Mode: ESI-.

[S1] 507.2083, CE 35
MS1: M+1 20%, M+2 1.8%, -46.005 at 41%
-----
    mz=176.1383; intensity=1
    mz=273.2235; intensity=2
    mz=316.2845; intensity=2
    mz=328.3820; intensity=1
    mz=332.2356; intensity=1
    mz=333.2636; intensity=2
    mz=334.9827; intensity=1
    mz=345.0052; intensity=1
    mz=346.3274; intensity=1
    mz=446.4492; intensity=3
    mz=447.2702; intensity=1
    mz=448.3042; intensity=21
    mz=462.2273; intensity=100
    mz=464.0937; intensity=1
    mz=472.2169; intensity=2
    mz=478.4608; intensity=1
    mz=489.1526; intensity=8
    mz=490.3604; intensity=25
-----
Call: Tentative composition C22H35O13-. A better scan would help confirm this. Much of the strong signal is not assigned to this ion. RT 41.7 min.

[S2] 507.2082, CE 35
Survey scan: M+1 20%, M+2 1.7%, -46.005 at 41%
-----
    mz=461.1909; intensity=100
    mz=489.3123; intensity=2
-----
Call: Tentative composition C22H35O13-. A better scan would help confirm this. Much of the strong signal is not assigned to this ion. RT 41.7 min.

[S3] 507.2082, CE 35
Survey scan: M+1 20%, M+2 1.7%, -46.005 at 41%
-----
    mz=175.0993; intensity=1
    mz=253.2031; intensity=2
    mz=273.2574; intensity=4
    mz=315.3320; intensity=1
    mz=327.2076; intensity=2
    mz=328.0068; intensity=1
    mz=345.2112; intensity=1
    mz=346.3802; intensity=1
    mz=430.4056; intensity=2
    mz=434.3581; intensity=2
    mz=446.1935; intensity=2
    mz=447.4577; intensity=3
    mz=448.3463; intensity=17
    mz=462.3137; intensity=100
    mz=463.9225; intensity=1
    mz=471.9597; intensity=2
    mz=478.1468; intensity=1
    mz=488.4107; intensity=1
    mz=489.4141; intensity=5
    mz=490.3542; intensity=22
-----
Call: Tentative composition C22H35O13-. A better scan would help confirm this. Much of the strong signal is not assigned to this ion. RT 41.7 min.

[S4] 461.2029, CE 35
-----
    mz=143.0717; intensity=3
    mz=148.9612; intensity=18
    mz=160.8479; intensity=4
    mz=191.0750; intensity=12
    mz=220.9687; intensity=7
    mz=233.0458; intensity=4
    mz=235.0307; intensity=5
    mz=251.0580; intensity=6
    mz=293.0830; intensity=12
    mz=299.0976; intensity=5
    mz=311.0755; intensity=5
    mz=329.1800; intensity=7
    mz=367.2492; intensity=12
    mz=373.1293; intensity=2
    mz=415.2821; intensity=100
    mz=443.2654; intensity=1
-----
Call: Tentative composition C21H33O11-. This ion alone may not settle the call. Much of the strong signal is not assigned to this ion. The spectrum may be mixed. RT 41.7 min.

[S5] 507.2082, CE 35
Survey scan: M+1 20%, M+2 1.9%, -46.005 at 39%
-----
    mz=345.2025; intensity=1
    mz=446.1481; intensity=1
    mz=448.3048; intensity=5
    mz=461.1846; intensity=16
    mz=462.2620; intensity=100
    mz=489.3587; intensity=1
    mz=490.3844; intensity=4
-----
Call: Tentative composition C22H35O13-. A better scan would help confirm this. Much of the strong signal is not assigned to this ion. RT 41.7 min.

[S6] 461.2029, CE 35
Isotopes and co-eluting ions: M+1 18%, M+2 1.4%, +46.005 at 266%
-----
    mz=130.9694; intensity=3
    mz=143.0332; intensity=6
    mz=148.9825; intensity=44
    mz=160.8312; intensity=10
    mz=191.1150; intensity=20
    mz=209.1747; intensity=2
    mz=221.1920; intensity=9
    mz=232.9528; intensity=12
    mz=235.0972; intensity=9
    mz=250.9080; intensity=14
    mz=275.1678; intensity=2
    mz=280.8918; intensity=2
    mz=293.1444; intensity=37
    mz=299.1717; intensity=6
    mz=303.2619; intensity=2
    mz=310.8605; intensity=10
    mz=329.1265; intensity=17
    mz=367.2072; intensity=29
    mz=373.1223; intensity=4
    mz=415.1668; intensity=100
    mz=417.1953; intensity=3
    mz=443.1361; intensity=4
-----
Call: Tentative composition C21H33O11-. This ion alone may not settle the call. Much of the strong signal is not assigned to this ion. RT 41.7 min.

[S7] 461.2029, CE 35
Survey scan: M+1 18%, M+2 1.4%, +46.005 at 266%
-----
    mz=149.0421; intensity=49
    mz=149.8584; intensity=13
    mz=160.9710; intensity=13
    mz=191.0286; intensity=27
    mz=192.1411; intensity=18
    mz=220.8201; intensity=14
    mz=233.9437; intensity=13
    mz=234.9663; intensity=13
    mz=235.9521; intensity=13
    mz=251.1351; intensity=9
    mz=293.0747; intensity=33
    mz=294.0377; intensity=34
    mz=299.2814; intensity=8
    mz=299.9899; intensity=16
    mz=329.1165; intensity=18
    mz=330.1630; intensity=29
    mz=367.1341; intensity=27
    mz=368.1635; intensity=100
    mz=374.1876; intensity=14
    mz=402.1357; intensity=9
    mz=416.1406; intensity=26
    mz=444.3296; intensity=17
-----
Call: Tentative composition C21H33O11-. This ion alone may not settle the call. Much of the strong signal is not assigned to this ion. RT 41.7 min.

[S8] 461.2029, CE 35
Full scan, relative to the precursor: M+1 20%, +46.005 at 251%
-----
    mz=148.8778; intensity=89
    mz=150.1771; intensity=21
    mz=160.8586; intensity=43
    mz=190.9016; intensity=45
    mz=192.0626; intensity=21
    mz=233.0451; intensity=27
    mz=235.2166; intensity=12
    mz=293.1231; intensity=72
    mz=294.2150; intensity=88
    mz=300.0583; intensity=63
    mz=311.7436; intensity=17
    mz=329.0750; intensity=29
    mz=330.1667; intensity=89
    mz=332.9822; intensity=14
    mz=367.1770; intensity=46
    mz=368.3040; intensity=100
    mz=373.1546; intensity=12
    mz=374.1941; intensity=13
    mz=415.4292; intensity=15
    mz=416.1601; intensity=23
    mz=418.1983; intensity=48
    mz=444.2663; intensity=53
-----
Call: Tentative composition C21H33O11-. This ion alone may not settle the call. Much of the strong signal is not assigned to this ion. RT 41.8 min.

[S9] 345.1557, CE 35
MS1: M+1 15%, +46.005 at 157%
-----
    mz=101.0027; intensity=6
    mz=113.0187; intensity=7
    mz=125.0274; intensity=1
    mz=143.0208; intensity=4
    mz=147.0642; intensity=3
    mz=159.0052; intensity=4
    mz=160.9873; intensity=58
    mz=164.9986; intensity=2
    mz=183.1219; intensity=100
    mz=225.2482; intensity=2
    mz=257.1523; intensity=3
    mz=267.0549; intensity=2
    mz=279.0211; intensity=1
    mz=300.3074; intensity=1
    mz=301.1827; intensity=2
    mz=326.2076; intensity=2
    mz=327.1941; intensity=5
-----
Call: Composition C16H25O8-; not identified further. A better scan would help confirm this. Much of the strong signal is not assigned to this ion. RT 41.8 min.

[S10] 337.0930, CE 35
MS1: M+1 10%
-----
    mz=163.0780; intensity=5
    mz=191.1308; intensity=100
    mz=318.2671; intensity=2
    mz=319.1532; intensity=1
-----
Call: Tentative composition C16H17O8-. A better scan would help confirm this. Much of the strong signal is not assigned to this ion. RT 41.8 min.

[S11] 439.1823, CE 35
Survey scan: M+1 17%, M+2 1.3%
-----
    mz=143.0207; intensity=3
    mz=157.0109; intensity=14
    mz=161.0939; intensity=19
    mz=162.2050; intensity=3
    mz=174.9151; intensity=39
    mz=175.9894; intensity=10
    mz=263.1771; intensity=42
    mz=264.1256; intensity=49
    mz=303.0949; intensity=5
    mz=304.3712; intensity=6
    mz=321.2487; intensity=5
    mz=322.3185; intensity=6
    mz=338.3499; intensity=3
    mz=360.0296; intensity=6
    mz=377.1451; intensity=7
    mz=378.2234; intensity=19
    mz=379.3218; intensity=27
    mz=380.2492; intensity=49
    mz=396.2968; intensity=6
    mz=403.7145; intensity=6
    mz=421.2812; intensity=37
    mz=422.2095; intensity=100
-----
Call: Composition C18H31O12-; not identified further. A better scan would help confirm this. Much of the strong signal is not assigned to this ion. RT 41.9 min.

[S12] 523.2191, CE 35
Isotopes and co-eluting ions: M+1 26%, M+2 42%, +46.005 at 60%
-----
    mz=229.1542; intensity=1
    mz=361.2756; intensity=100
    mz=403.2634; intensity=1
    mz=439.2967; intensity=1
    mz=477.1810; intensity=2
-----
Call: Tentative composition C26H35O11-. A better scan would help confirm this. Much of the strong signal is not assigned to this ion. RT 41.9 min.

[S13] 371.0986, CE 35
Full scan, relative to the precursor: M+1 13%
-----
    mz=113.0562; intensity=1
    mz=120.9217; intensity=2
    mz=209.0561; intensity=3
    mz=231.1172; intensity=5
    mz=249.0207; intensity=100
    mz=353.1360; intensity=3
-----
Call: Composition C16H19O10-; not identified further. A better scan would help confirm this. Much of the strong signal is not assigned to this ion. RT 41.9 min.

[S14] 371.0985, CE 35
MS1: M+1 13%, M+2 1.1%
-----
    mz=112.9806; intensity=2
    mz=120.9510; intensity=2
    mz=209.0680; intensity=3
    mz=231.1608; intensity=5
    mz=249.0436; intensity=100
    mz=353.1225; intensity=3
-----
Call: Composition C16H19O10-; not identified further. A better scan would help confirm this. Much of the strong signal is not assigned to this ion. RT 41.9 min.

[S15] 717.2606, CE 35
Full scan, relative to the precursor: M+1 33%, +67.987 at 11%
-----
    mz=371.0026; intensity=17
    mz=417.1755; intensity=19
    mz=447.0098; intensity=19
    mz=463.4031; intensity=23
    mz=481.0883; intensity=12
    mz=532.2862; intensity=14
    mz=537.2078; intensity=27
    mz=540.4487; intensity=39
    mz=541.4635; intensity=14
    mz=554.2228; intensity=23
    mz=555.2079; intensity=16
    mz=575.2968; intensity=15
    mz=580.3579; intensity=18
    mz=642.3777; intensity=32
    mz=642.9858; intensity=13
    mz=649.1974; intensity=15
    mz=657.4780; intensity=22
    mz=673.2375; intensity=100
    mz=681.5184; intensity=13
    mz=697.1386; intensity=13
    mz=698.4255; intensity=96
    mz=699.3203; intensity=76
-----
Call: Precursor loses C5H8 to 649.1974, C6H10O5 to 555.2079. RT 42.0 min.

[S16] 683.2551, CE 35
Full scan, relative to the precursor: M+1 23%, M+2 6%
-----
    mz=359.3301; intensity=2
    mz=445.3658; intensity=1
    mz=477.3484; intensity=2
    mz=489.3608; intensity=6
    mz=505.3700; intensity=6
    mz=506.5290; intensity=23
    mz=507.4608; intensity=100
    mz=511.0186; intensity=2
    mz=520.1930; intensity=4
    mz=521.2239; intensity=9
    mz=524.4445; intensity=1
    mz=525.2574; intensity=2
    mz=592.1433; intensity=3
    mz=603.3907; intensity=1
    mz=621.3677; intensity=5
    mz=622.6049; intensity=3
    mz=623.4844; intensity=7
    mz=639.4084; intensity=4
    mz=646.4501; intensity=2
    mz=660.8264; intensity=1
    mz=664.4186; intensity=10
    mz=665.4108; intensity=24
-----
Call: Tentative composition C32H43O16-. This ion alone may not settle the call. Much of the strong signal is not assigned to this ion. RT 42.0 min.

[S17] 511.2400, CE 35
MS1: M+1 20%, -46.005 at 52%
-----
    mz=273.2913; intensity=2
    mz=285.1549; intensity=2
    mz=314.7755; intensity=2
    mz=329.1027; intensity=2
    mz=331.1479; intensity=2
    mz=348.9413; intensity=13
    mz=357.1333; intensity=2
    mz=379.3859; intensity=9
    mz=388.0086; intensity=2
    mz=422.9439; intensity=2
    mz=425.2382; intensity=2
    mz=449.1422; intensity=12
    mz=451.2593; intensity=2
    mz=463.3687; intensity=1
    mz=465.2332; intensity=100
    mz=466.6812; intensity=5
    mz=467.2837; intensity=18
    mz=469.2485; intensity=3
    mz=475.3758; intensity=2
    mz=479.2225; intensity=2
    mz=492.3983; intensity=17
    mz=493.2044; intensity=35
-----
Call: Tentative composition C22H39O13-. RT 42.0 min.
Peaks:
  m/z 465.2332 C21H37O11- (loss of CH2O2)

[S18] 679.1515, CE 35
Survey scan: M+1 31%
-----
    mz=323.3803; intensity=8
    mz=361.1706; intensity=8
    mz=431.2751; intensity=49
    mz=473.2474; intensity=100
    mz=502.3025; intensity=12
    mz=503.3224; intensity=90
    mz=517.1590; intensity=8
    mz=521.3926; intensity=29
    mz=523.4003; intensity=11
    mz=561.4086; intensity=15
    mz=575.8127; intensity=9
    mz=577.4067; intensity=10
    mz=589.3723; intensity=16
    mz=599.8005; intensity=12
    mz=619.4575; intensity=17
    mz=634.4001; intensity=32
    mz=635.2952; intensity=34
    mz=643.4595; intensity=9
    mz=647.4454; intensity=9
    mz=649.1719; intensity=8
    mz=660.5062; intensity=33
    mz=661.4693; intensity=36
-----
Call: Tentative composition C30H31O18-. Much of the strong signal is not assigned to this ion. RT 42.0 min.

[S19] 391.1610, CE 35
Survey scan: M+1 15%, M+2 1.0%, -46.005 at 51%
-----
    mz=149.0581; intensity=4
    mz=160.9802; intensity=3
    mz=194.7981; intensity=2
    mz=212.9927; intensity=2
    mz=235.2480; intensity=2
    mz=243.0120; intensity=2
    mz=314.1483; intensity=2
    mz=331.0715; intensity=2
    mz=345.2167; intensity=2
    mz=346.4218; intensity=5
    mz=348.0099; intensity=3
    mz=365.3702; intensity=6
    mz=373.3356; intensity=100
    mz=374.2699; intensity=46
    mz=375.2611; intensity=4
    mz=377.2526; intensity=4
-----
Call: Composition C17H27O10-; not identified further. This ion alone may not settle the call. Much of the strong signal is not assigned to this ion. RT 42.0 min.

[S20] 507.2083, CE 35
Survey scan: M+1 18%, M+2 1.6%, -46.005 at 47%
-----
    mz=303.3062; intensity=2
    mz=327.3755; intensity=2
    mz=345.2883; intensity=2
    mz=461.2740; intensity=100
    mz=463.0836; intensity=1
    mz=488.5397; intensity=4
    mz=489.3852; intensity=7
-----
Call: Tentative composition C22H35O13-. A better scan would help confirm this. Much of the strong signal is not assigned to this ion. RT 42.1 min.

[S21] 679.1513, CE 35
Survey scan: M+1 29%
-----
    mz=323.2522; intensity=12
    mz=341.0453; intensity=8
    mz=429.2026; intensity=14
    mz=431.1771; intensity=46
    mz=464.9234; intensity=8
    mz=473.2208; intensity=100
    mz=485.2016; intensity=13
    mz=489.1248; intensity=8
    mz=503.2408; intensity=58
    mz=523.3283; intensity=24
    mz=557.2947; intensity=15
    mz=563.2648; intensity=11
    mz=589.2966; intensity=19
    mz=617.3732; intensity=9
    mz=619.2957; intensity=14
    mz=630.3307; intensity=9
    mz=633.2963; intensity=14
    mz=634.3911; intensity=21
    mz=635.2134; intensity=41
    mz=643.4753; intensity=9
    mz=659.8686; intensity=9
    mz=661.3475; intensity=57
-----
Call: Tentative composition C30H31O18-. A better scan would help confirm this. Much of the strong signal is not assigned to this ion. RT 42.1 min.

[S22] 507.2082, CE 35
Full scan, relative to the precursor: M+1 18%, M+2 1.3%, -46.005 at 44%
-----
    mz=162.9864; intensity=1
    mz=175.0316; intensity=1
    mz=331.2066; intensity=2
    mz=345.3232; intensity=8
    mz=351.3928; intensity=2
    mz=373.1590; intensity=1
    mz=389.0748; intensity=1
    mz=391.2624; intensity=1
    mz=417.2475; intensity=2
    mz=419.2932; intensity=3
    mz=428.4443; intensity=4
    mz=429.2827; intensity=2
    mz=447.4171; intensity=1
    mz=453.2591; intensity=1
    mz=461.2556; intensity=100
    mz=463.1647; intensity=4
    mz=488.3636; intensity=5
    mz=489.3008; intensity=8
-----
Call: Tentative composition C22H35O13-. A better scan would help confirm this. Much of the strong signal is not assigned to this ion. RT 42.1 min.

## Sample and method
Listed for the study as a whole: Petroselinum crispum, blank sample
Acquired on: LTQ-FT (Thermo Fisher Scientific)
Sample metadata: cultivar: Paramount; treatment: greenhouse grown, 34S labeled; tissue: shoot
Title: LC-MS analysis of parsley
